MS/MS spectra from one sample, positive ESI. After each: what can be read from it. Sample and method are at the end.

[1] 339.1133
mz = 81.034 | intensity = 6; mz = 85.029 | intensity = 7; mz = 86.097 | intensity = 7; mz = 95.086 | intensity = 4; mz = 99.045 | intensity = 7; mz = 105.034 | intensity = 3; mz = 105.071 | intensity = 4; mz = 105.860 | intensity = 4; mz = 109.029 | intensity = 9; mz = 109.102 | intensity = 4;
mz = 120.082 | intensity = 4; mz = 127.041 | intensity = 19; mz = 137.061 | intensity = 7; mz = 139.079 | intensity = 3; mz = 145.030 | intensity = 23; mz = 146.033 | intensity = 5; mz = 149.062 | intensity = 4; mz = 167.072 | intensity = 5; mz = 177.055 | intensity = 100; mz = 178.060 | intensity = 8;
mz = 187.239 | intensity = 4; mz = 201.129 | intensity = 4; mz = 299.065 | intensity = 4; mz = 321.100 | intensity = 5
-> Small ions: 137.061 C8H9O2+, 109.029 C6H5O2+, 99.045 C5H7O2+, 86.097 C5H12N+, 85.029 C4H5O2+, 81.034 C5H5O+. RT = 3.0 min

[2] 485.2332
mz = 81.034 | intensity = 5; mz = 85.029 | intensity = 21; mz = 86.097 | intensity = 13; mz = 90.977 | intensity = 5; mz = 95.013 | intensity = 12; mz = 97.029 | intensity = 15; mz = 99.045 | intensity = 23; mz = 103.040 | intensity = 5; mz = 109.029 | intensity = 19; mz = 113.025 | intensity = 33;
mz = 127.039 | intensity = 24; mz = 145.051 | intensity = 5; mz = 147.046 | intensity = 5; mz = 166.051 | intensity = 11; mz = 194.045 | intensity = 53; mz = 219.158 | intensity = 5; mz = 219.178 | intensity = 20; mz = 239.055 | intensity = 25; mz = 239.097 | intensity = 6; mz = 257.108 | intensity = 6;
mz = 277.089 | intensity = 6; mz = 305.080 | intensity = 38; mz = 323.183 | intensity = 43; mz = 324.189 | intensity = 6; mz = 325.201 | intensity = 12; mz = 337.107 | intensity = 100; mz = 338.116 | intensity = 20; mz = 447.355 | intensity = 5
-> Small ions: 127.039 C6H7O3+, 109.029 C6H5O2+, 99.045 C5H7O2+, 97.029 C5H5O2+, 95.013 C5H3O2+, 86.097 C5H12N+, 85.029 C4H5O2+. RT = 3.0 min

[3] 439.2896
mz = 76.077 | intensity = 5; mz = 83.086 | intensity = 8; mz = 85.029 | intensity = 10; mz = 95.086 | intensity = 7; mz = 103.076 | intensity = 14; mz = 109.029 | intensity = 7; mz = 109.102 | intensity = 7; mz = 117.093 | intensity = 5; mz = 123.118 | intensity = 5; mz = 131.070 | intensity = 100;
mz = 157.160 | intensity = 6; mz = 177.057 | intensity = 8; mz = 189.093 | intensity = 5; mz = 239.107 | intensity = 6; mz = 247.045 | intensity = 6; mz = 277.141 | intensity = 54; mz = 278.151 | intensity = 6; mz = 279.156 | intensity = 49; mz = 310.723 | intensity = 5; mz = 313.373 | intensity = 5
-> Small ions: 123.118 C9H15+, 109.102 C8H13+, 109.029 C6H5O2+, 103.076 C5H11O2+, 95.086 C7H11+, 85.029 C4H5O2+, 83.086 C6H11+. RT = 3.1 min

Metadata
Organism or sample type: Zea mays with Bacillus subtilis
MS platform: Q-Exactive
Preparation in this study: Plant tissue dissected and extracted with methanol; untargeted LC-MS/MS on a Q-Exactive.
Material: corn plant tissue
Treatment: Bacillus subtilis inoculation
Extract: methanol
Title: Corn-Bacillus Interaction V
Tags: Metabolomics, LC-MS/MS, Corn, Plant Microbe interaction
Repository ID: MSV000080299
